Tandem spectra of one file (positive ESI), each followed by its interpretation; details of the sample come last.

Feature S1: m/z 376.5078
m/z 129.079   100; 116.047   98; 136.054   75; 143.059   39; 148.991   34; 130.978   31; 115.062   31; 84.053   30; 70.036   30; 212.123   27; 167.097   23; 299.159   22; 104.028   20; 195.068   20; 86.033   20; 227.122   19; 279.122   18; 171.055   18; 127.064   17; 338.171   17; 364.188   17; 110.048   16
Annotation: Reads as inorganic or metal-containing ion. A better scan would help confirm this. Confidence 0.78. Elutes at 2.0 min.

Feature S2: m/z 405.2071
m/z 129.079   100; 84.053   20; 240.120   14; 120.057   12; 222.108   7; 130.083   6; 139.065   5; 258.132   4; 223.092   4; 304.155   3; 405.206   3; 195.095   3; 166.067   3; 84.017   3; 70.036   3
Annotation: Likely magnesium adduct ion: MgC14H34N2O8Na+. Confidence 0.58. Elutes at 2.2 min.

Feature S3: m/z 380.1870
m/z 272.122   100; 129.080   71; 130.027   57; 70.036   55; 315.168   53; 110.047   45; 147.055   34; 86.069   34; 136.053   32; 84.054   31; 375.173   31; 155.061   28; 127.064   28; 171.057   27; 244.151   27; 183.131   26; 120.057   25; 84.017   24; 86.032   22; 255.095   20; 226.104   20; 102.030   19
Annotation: Fragments with one fitting formula: 147.055 C8H7N2O+. No formula scored well. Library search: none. Elutes at 2.4 min.

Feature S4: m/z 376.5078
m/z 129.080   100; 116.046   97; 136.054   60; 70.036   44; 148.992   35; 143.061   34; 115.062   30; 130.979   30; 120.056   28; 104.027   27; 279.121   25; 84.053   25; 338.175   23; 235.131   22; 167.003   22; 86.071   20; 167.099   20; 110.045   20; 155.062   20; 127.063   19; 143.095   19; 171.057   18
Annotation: Reads as inorganic or metal-containing ion. A better scan would help confirm this. Confidence 0.78. Elutes at 2.0 min.

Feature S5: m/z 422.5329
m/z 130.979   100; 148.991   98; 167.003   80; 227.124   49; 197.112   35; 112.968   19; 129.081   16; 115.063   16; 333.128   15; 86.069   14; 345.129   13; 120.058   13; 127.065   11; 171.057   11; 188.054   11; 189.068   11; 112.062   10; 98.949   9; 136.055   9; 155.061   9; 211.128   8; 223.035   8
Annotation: Reads as inorganic or metal-containing ion. A better scan would help confirm this. Confidence 0.78. Elutes at 1.9 min.

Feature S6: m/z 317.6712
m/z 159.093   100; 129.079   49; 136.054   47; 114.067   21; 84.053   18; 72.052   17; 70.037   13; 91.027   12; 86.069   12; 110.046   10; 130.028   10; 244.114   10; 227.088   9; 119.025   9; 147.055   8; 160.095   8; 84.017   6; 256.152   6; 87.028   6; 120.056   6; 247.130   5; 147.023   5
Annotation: Fragments with one fitting formula: 114.067 C4H8N3O+. No formula scored well. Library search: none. Elutes at 2.0 min.

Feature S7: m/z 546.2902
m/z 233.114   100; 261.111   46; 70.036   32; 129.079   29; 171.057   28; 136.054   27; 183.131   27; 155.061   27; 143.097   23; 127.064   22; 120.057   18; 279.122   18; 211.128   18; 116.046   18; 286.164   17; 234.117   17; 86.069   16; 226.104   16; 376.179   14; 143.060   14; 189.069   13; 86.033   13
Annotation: Fragments with one fitting formula: 143.060 C9H7N2+. No formula scored well. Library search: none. Elutes at 2.7 min.

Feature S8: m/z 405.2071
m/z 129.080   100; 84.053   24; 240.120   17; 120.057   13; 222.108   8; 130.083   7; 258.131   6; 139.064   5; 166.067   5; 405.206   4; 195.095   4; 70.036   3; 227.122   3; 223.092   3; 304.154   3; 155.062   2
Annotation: Likely magnesium adduct ion: MgC14H34N2O8Na+. Confidence 0.58. Elutes at 2.1 min.

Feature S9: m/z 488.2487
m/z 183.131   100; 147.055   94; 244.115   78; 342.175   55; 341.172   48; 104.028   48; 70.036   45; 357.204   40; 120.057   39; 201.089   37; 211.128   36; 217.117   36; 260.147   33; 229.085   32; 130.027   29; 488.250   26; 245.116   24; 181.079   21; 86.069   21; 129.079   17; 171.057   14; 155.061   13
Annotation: Fragments with one fitting formula: 155.061 C10H7N2+. No formula scored well. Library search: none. Elutes at 2.3 min.

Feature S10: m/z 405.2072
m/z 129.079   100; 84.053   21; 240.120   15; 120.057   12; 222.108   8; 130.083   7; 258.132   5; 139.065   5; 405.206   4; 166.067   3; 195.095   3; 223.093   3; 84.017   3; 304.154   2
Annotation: Likely magnesium adduct ion: MgC14H34N2O8Na+. Confidence 0.58. Elutes at 2.1 min.

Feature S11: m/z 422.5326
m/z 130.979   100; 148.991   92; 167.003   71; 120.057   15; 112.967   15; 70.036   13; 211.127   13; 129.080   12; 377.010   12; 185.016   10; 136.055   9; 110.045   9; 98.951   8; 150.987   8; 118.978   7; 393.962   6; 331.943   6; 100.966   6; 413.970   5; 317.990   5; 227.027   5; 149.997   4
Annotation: Reads as inorganic or metal-containing ion. Confidence 0.80. Elutes at 4.0 min.

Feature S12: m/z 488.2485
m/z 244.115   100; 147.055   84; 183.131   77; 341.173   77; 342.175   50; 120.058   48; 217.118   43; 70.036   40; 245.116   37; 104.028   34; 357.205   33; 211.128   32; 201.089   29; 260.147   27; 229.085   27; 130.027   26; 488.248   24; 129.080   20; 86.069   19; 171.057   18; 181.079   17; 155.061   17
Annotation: No formula scored well. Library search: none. Elutes at 2.2 min.

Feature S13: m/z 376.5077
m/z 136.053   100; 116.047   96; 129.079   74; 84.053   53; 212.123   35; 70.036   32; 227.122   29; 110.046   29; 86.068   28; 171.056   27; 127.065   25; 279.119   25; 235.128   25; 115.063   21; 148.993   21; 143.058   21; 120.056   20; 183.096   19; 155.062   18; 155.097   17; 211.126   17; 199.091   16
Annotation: Reads as inorganic or metal-containing ion. A better scan would help confirm this. Confidence 0.78. Elutes at 2.0 min.

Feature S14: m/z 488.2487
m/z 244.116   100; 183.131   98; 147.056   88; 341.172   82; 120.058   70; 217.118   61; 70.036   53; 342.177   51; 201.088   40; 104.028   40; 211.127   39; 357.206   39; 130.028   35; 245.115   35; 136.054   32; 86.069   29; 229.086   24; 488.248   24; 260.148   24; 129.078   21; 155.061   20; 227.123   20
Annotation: Fragments with one fitting formula: 155.061 C10H7N2+. No formula scored well. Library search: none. Elutes at 2.0 min.

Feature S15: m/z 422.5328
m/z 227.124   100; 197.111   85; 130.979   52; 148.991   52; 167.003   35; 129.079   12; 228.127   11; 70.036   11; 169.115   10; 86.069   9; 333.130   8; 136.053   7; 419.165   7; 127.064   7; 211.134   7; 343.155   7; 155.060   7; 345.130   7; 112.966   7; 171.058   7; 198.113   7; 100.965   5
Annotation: Reads as inorganic or metal-containing ion. A better scan would help confirm this. Confidence 0.78. Elutes at 1.9 min.

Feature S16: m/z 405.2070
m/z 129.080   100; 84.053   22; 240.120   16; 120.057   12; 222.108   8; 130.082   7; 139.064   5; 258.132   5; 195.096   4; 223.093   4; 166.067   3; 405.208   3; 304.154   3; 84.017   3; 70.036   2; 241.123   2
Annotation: Likely magnesium adduct ion: MgC14H34N2O8Na+. Confidence 0.58. Elutes at 2.2 min.

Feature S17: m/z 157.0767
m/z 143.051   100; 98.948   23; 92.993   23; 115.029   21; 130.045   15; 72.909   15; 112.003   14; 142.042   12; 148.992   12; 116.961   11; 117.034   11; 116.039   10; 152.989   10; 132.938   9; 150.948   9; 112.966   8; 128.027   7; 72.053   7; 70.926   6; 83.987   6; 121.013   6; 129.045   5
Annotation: Precursor loses C3H6 to 115.029. Fragments with one fitting formula: 129.045 C8H5N2+. No formula scored well. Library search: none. Elutes at 2.3 min.

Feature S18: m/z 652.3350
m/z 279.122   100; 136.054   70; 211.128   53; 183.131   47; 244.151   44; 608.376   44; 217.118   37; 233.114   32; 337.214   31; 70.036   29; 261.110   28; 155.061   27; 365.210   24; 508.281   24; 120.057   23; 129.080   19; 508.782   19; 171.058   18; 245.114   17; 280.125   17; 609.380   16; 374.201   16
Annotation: No formula scored well. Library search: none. Elutes at 3.0 min.

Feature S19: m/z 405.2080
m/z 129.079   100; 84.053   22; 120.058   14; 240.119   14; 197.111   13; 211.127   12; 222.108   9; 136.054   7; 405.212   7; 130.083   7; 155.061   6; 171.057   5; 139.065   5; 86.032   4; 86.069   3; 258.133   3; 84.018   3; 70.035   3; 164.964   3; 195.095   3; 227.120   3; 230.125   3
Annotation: Likely magnesium adduct ion: MgC14H34N2O8Na+. Confidence 0.58. Elutes at 1.8 min.

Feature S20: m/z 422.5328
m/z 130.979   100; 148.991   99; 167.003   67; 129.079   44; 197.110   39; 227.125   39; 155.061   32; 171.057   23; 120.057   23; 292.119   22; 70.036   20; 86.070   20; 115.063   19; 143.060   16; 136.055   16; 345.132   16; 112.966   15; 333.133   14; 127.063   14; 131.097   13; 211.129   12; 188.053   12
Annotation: Fragments with one fitting formula: 155.061 C10H7N2+, 143.060 C9H7N2+. No formula scored well. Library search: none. Elutes at 2.1 min.

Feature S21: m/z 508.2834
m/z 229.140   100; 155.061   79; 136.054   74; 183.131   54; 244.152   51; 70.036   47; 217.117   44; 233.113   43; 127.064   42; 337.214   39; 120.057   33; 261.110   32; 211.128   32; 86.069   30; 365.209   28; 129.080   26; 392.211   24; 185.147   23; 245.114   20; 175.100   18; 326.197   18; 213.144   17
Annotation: Fragments with one fitting formula: 155.061 C10H7N2+. No formula scored well. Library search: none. Elutes at 3.1 min.

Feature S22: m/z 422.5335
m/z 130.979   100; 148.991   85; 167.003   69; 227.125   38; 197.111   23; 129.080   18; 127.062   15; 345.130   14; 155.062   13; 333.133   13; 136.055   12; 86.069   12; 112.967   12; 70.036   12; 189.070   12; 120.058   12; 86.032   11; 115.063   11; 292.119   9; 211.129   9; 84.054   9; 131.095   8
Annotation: Reads as inorganic or metal-containing ion. A better scan would help confirm this. Confidence 0.78. Elutes at 2.0 min.

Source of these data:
Source given for the study: Skin microbe isolates
Mass spectrometer: impact HD
Preparation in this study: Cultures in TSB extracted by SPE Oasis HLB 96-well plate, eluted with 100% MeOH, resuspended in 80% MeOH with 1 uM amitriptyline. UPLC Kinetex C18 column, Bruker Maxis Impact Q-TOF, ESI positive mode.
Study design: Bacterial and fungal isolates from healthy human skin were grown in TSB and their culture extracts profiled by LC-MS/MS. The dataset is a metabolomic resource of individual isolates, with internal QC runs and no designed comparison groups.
Extract: SPE HLB, 100% MeOH elution
Material: culture extract of skin isolate
Setting: human skin isolate
Medium: TSB
Title: Human Skin Microbiome Isolates
Keywords: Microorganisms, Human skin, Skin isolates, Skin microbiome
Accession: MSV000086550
